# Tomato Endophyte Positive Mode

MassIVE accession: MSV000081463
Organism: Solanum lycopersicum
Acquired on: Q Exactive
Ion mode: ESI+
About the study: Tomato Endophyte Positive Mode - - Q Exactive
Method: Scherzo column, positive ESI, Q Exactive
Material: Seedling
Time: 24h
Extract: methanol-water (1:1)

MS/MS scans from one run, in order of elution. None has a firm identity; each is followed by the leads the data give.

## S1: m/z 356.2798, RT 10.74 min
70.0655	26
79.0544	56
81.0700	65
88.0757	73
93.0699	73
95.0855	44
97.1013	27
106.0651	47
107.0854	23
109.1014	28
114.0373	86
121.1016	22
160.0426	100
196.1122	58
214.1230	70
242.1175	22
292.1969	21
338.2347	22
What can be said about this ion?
The ion is C20H38NO4+.
Peak assignments: 121.1016 C9H13+; 109.1014 C8H13+; 107.0854 C8H11+; 97.1013 C7H13+; 95.0855 C7H11+; 93.0699 C7H9+; 81.0700 C6H9+; 79.0544 C6H7+

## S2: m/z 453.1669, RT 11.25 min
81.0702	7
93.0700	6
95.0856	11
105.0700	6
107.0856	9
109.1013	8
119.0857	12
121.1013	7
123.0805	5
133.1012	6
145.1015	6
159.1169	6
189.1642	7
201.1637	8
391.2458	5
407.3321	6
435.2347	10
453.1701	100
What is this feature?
By mass alone: 159.1169 C12H15+, 145.1015 C11H13+, 133.1012 C10H13+, 123.0805 C8H11O+, 121.1013 C9H13+, 119.0857 C9H11+, 109.1013 C8H13+, 107.0856 C8H11+, 105.0700 C8H9+, 95.0856 C7H11+, 93.0700 C7H9+, 81.0702 C6H9+.

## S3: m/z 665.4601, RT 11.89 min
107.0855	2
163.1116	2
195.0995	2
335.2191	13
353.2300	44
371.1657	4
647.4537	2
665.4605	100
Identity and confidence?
Likely formula C36H66O9 ([M+Na]+, ion C36H66NaO9+).
Peak assignments: 665.4605 precursor; 353.2300 C18H34NaO5+; 335.2191 C18H32NaO4+; 195.0995 C9H16NaO3+

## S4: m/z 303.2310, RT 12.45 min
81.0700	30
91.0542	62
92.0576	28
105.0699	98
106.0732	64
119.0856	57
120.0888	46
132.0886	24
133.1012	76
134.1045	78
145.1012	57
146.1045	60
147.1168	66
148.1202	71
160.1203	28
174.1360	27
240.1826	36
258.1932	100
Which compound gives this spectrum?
The ion is C20H31O2+. Some main peaks are unassigned, so the spectrum may be mixed.

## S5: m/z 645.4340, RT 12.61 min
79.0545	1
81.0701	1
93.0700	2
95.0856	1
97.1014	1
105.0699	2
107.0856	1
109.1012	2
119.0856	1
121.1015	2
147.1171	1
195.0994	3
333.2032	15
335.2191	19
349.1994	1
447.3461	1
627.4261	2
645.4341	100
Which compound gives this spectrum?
Likely formula C36H62O8 ([M+Na]+, ion C36H62NaO8+).
Peak assignments: 645.4341 precursor; 627.4261 C36H60NaO7+ (loss of H2O); 335.2191 C18H32NaO4+; 333.2032 C18H30NaO4+; 195.0994 C9H16NaO3+; 147.1171 C11H15+; 121.1015 C9H13+; 119.0856 C9H11+; 109.1012 C8H13+; 107.0856 C8H11+; 105.0699 C8H9+; 97.1014 C7H13+; 95.0856 C7H11+; 93.0700 C7H9+; 81.0701 C6H9+; 79.0545 C6H7+

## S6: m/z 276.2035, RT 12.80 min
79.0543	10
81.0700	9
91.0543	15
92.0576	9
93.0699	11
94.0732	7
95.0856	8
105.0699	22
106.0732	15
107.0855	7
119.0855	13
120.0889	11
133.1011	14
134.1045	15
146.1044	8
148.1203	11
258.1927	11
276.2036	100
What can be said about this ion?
The ion is C18H27O2+. The selected precursor is its M+1 isotope peak.

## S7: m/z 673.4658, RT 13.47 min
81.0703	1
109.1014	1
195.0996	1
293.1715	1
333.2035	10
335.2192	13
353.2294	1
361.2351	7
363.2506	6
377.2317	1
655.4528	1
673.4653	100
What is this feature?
Best ion formula, uncertain: C40H65O8+. This ion alone may not settle the call.

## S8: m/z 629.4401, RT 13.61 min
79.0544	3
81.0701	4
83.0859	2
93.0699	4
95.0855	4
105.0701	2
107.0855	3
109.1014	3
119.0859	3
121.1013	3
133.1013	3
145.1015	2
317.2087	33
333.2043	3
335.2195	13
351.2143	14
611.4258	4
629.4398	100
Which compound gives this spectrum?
Likely formula C36H62O7 ([M+Na]+, ion C36H62NaO7+).
Peak assignments: 629.4398 precursor; 611.4258 C36H60NaO6+ (loss of H2O); 351.2143 C18H32NaO5+; 335.2195 C18H32NaO4+; 333.2043 C18H30NaO4+; 317.2087 C18H30NaO3+; 145.1015 C11H13+; 133.1013 C10H13+; 121.1013 C9H13+; 119.0859 C9H11+; 109.1014 C8H13+; 107.0855 C8H11+; 105.0701 C8H9+; 95.0855 C7H11+; 93.0699 C7H9+; 83.0859 C6H11+; 81.0701 C6H9+; 79.0544 C6H7+

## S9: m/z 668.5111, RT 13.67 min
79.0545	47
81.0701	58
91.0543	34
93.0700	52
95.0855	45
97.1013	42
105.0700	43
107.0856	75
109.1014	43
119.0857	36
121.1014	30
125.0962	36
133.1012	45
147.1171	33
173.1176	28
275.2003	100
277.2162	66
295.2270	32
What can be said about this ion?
By mass alone: 173.1176 C9H17O3+, 147.1171 C11H15+, 133.1012 C10H13+, 125.0962 C8H13O+, 121.1014 C9H13+, 119.0857 C9H11+, 109.1014 C8H13+, 107.0856 C8H11+, 105.0700 C8H9+, 97.1013 C7H13+, 95.0855 C7H11+, 93.0700 C7H9+, 91.0543 C7H7+, 81.0701 C6H9+, 79.0545 C6H7+. Ranked ion formulas (unconfirmed): C38H70NO8+ (100% of fragment height).

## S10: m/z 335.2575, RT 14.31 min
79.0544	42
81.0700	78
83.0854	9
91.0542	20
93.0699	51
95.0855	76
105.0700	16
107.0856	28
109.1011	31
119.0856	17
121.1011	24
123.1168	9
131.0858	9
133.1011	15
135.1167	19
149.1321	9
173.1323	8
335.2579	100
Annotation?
Tentatively the lipid MG 18:3 (C21H36O4, [M+H-H2O]+).
Peak assignments: 335.2579 precursor; 173.1323 C13H17+; 149.1321 C11H17+; 135.1167 C10H15+; 133.1011 C10H13+; 131.0858 C10H11+; 123.1168 C9H15+; 121.1011 C9H13+; 119.0856 C9H11+; 109.1011 C8H13+; 107.0856 C8H11+; 105.0700 C8H9+; 95.0855 C7H11+; 93.0699 C7H9+; 91.0542 C7H7+; 83.0854 C6H11+; 81.0700 C6H9+; 79.0544 C6H7+

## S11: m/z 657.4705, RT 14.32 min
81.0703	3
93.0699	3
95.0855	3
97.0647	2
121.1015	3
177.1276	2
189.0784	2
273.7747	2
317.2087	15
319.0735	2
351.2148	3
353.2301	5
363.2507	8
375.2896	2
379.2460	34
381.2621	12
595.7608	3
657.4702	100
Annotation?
By mass alone: 121.1015 C9H13+, 97.0647 C6H9O+, 95.0855 C7H11+, 93.0699 C7H9+, 81.0703 C6H9+. Ranked ion formulas (unconfirmed): C38H66NaO7+ (86% of fragment height).

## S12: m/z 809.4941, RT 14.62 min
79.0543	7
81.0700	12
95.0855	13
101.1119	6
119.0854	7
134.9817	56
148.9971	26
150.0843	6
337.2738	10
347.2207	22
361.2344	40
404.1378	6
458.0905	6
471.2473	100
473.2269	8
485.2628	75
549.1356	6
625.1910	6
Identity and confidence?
By mass alone: 119.0854 C9H11+, 95.0855 C7H11+, 81.0700 C6H9+, 79.0543 C6H7+.

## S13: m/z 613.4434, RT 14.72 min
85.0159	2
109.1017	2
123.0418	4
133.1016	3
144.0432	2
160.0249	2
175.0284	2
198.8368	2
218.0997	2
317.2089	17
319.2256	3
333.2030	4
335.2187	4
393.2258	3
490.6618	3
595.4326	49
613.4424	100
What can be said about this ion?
Likely formula C36H62O6 ([M+Na]+, ion C36H62NaO6+).
Chance of each structure for C36H62O6 [M+Na]+: CCCCCC1OC1CC=CCCCCCCCC(=O)OOC(=O)CCCCCCCC=CCC1OC1CCCCC (in silico) (0.12); none of these (0.88)
Peak assignments: 613.4424 precursor; 595.4326 C36H60NaO5+ (loss of H2O); 335.2187 C18H32NaO4+; 333.2030 C18H30NaO4+; 317.2089 C18H30NaO3+; 133.1016 C10H13+; 123.0418 C5H8NaO2+; 109.1017 C8H13+

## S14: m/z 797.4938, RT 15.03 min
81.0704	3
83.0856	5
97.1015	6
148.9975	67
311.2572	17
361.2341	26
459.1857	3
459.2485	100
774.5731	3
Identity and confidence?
By mass alone: 97.1015 C7H13+, 83.0856 C6H11+.

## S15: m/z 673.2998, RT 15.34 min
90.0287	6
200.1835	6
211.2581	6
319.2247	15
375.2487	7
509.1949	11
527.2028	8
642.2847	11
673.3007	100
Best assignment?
The ion is C38H42N4NaO6+. This ion alone may not settle the call.

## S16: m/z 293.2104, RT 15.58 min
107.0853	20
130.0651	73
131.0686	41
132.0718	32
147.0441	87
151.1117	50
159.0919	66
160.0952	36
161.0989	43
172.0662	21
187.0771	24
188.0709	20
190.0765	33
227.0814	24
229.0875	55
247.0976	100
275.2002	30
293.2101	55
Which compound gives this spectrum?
The ion is C18H29O3+. Some main peaks are unassigned, so the spectrum may be mixed.
